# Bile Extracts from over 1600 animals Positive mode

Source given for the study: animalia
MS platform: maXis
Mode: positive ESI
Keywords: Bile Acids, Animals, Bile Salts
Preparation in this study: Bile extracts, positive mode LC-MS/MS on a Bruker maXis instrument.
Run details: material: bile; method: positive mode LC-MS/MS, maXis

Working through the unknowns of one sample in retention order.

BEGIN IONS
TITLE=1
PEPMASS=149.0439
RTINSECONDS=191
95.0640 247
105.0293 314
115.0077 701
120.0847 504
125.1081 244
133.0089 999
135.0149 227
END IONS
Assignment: Ion formula probably C5H9O5+. This ion alone may not settle the call. Much of the strong signal is not assigned to this ion.

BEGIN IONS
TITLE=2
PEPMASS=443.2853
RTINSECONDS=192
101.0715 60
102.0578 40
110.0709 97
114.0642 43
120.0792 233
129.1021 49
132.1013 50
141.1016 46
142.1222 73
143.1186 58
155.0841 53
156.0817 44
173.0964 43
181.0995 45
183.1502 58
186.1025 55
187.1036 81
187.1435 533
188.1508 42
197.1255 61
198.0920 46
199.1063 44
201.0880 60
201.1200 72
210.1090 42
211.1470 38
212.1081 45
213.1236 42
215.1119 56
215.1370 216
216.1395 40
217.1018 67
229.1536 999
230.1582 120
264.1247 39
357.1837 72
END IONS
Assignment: Ion C21H39N4O6+, likely [M+H]+ of C21H38N4O6; structure open.
Fragment ions: 101.0715 C4H9N2O+; 110.0709 C5H8N3+; 120.0792 C8H10N+; 129.1021 C6H13N2O+; 132.1013 C6H14NO2+; 141.1016 C7H13N2O+; 142.1222 C8H16NO+; 143.1186 C7H15N2O+; 155.0841 C12H11+; 173.0964 C12H13O+; 181.0995 C14H13+; 186.1025 C11H12N3+; 187.1435 C9H19N2O2+; 197.1255 C5H17N4O4+; 198.0920 C13H12NO+; 199.1063 C9H15N2O3+; 201.0880 C8H13N2O4+; 212.1081 C14H14NO+; 213.1236 C10H17N2O3+; 215.1119 C8H15N4O3+; 215.1370 C10H19N2O3+; 217.1018 C17H13+; 229.1536 C11H21N2O3+

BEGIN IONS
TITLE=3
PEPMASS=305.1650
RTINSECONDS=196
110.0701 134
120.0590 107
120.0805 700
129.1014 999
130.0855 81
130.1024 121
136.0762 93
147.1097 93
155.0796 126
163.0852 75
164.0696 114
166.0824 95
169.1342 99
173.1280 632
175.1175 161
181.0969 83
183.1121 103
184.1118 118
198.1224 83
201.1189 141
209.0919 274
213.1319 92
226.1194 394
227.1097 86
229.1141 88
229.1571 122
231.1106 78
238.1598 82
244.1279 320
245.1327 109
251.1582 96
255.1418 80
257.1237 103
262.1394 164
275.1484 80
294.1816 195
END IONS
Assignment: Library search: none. No formula scored well. Fragments with one fitting formula: 169.1342 C9H17N2O+, 136.0762 C8H10NO+, 120.0805 C8H10N+.

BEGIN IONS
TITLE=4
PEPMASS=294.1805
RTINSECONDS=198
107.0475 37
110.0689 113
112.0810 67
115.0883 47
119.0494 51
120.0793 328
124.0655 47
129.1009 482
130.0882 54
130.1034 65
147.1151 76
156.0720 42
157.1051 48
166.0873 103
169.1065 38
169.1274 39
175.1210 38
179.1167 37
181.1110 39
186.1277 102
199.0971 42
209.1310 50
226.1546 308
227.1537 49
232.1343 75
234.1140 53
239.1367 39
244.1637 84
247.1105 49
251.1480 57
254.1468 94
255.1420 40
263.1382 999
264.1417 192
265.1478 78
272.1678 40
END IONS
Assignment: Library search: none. Formula candidates: C15H24N3O3+ (score 0.57, explains 62%). Top candidate: [M+H]+ of C15H23N3O3. Under C15H24N3O3+: peaks explained: 263.1382 C14H19N2O3+, 254.1468 C12H20N3O3+, 244.1637 C11H22N3O3+, 232.1343 C14H18NO2+, 226.1546 C11H20N3O2+, 186.1277 C13H16N+, 147.1151 C11H15+, 129.1009 C6H13N2O+, 120.0793 C8H10N+, 119.0494 C8H7O+. Mass differences fit CH5N to 263.1382.

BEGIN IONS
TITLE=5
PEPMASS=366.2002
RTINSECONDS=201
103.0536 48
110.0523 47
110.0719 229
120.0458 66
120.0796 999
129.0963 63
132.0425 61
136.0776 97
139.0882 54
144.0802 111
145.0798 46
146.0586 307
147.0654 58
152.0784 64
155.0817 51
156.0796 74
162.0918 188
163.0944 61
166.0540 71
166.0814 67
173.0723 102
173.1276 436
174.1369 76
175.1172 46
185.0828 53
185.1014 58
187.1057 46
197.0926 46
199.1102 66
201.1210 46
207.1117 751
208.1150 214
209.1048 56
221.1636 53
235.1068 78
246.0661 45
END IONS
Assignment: Ion C18H28N3O5+, likely [M+H]+ of C18H27N3O5; structure open.
Fragment ions: 103.0536 C8H7+; 110.0719 C5H8N3+; 120.0796 C8H10N+; 132.0425 C8H6NO+; 144.0802 C10H10N+; 146.0586 C9H8NO+; 147.0654 C6H11O4+; 155.0817 C7H11N2O2+; 156.0796 C11H10N+; 162.0918 C10H12NO+; 166.0814 C4H12N3O4+; 173.1276 C8H17N2O2+ (loss of C10H11NO3); 187.1057 C8H15N2O3+ (loss of C10H13NO2); 197.0926 C9H13N2O3+ (loss of C9H15NO2); 199.1102 C14H15O+ (loss of C4H13N3O4); 201.1210 C9H17N2O3+ (loss of C9H11NO2); 207.1117 C11H15N2O2+ (loss of C7H13NO3); 221.1636 C13H21N2O+ (loss of C5H7NO4); 235.1068 C12H15N2O3+ (loss of C6H13NO2)
Chance of each structure for C18H27N3O5 [M+H]+: Leu-Ser-Phe, CC(C)CC(N)C(=O)NC(CO)C(=O)NC(Cc1ccccc1)C(=O)O (15%); Ser-Phe-Ile, CCC(C)C(NC(=O)C(Cc1ccccc1)NC(=O)C(N)CO)C(=O)O (11%); Phe-Ser-Ile, CCC(C)C(NC(=O)C(CO)NC(=O)C(N)Cc1ccccc1)C(=O)O (11%); Ser-Phe-Leu, CC(C)CC(NC(=O)C(Cc1ccccc1)NC(=O)C(N)CO)C(=O)O (10%); Ser-Leu-Phe, CC(C)CC(NC(=O)C(N)CO)C(=O)NC(Cc1ccccc1)C(=O)O (10%); other (43%)

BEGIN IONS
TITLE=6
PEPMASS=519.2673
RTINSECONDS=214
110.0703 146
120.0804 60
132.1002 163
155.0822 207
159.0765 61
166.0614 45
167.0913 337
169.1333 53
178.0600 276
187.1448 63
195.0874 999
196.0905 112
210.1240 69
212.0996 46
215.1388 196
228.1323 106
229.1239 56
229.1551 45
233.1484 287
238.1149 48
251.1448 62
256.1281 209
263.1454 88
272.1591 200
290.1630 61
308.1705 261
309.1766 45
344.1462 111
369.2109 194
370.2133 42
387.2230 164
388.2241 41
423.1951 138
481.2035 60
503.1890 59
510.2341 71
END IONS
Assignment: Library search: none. No formula scored well. Mass differences fit C5H8O4 to 387.2230. Fragments with one fitting formula: 120.0804 C8H10N+.

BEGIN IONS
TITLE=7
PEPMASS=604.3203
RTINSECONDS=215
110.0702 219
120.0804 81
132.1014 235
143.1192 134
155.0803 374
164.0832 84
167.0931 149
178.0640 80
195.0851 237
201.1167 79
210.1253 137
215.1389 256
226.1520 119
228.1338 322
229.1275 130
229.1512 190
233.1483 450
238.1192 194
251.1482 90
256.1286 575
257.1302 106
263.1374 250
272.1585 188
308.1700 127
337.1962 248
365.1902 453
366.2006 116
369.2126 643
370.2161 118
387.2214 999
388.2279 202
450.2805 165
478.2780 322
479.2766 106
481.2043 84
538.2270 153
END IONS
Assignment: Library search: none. No formula scored well. Fragments with one fitting formula: 120.0804 C8H10N+.

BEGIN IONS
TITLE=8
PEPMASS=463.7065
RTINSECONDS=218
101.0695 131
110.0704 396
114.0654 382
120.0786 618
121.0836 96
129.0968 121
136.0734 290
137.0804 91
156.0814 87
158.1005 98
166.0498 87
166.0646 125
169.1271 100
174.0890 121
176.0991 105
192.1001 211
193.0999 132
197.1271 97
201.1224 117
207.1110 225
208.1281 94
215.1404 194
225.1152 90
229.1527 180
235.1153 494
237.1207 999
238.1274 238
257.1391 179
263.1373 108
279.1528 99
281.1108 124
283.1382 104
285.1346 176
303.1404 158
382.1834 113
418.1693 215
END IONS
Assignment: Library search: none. No formula scored well. Fragments with one fitting formula: 156.0814 C11H10N+, 101.0695 C4H9N2O+.

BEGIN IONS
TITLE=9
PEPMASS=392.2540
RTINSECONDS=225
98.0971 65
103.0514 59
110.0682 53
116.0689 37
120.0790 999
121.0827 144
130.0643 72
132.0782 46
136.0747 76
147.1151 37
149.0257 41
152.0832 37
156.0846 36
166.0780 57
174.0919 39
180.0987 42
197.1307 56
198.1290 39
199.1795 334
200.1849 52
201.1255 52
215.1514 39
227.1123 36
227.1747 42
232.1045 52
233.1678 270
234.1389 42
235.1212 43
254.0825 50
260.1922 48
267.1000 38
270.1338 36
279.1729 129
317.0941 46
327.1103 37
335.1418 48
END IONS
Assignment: Ion C21H34N3O4+, likely [M+H]+ of C21H33N3O4; structure open.
Fragment ions: 98.0971 C6H12N+; 120.0790 C8H10N+; 130.0643 C9H8N+; 136.0747 C8H10NO+; 180.0987 C5H14N3O4+; 197.1307 C15H17+ (loss of C6H17N3O4); 199.1795 C11H23N2O+ (loss of C10H11NO3); 227.1747 C12H23N2O2+ (loss of C9H11NO2); 279.1729 C20H23O+ (loss of CH11N3O3)
Chance of each structure for C21H33N3O4 [M+H]+: Phe-Leu-Leu, CC(C)CC(NC(=O)C(CC(C)C)NC(=O)C(N)Cc1ccccc1)C(=O)O (15%); Leu-Leu-Phe, CC(C)CC(N)C(=O)NC(CC(C)C)C(=O)NC(Cc1ccccc1)C(=O)O (10%); Phe-Ile-Ile, CCC(C)C(NC(=O)C(NC(=O)C(N)Cc1ccccc1)C(C)CC)C(=O)O (10%); Leu-Phe-Leu, CC(C)CC(N)C(=O)NC(Cc1ccccc1)C(=O)NC(CC(C)C)C(=O)O (9%); Phe-Leu-Ile, CCC(C)C(NC(=O)C(CC(C)C)NC(=O)C(N)Cc1ccccc1)C(=O)O (7%); other (49%)

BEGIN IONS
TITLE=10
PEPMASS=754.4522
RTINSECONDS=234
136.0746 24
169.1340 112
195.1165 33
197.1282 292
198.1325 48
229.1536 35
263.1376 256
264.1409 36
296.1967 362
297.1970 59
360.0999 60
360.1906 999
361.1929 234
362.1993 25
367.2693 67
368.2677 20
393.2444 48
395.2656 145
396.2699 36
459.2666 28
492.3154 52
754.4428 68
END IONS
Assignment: Ion C39H60N7O8+, likely [M+H]+ of C39H59N7O8; structure open. Likely class: Polypeptides.
Fragment ions: 169.1340 C9H17N2O+; 197.1282 C10H17N2O2+; 263.1376 C14H19N2O3+; 296.1967 C15H26N3O3+; 297.1970 C19H25N2O+; 754.4428 C39H60N7O8+ precursor
Chance of each structure for C39H59N7O8 [M+H]+: CC(C)C(N)C(=O)N1CCCC1C(=O)NC(C(=O)NC(C(=O)N1CCCC1C(=O)N1CCCC1C(=O)NC(Cc1ccccc1)C(=O)O)C(C)C)C(C)C (in silico) (12%); other (88%)

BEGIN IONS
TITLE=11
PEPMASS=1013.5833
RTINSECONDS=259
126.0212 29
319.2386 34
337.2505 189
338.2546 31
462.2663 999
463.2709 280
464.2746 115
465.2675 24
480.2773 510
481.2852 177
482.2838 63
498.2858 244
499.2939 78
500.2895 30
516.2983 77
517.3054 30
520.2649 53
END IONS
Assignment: Ion formula probably C52H89N2O13S2+. This ion alone may not settle the call.

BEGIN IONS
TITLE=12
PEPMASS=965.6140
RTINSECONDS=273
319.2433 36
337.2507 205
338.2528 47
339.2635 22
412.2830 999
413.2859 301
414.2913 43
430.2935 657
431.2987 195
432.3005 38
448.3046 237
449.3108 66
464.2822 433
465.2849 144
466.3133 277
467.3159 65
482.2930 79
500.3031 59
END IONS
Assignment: Ion C54H93O10S2+, likely [2M+H]+ of C27H46O5S; structure open. This ion alone may not settle the call.
Fragment ions: 337.2507 C24H33O+

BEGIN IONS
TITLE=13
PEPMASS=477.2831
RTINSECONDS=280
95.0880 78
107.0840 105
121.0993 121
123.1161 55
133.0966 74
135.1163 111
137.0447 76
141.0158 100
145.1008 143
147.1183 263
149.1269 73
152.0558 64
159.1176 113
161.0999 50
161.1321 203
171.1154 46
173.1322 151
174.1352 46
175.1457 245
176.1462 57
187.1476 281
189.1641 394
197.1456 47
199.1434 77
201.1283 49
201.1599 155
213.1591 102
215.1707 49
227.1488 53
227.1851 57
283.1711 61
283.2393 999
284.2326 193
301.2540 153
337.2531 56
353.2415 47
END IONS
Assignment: Ion formula probably C27H41O7+. Likely class: Steroids and steroid derivatives.
Fragment ions: 107.0840 C8H11+; 121.0993 C9H13+; 123.1161 C9H15+; 135.1163 C10H15+; 137.0447 C4H9O5+; 145.1008 C11H13+; 159.1176 C12H15+; 161.1321 C12H17+; 171.1154 C13H15+; 173.1322 C13H17+; 187.1476 C14H19+; 189.1641 C14H21+; 201.1283 C14H17O+; 283.2393 C21H31+ (loss of C6H10O7); 301.2540 C21H33O+ (loss of C6H8O6); 337.2531 C24H33O+ (loss of C3H8O6)
Chance of each structure: CC(OC1OC(C(=O)O)C(O)C(O)C1O)C1CCC2C3CC(O)C4CC(O)CCC4(C)C3CCC12C as [M+H-2H2O]+ (6%); CC(=O)C1CCC2C3CCC4CC(OC5OC(C(=O)O)C(O)C(O)C5O)CCC4(C)C3CCC12C as [M+H-H2O]+ (in silico) (5%); other (89%)

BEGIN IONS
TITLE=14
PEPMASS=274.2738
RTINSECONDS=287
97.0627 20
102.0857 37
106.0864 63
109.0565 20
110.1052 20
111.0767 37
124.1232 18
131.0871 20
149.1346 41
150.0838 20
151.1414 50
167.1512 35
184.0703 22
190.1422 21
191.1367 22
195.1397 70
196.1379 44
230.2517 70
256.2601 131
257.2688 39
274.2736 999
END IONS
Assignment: Ion C16H36NO2+, likely [M+H]+ of C16H35NO2; structure open.

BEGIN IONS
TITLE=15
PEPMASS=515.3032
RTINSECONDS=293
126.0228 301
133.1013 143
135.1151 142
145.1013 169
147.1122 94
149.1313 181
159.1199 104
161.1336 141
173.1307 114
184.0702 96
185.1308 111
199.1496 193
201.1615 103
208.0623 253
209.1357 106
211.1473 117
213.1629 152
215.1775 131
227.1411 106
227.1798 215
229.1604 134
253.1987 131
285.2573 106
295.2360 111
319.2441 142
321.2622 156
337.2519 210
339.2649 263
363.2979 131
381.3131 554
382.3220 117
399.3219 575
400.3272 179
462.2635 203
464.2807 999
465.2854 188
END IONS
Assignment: Likely 5b-Cyprinol sulfate, CC(CCCC(CO)COS(=O)(=O)O)C1CCC2C3C(O)CC4CC(O)CCC4(C)C3CC(O)C12C or a close isomer (C27H48O8S, [M+H-H2O]+). Likely class: Steroids and steroid derivatives.
Fragment ions: 133.1013 C10H13+; 135.1151 C10H15+; 145.1013 C11H13+; 149.1313 C11H17+; 159.1199 C9H19S+; 173.1307 C13H17+; 185.1308 C14H17+; 199.1496 C12H23S+; 201.1615 C15H21+; 209.1357 C13H21S+; 211.1473 C16H19+; 213.1629 C16H21+; 215.1775 C16H23+; 227.1411 C16H19O+; 227.1798 C17H23+; 229.1604 C13H25OS+; 253.1987 C16H29S+; 285.2573 C21H33+; 339.2649 C24H35O+ (loss of C3H12O6S)
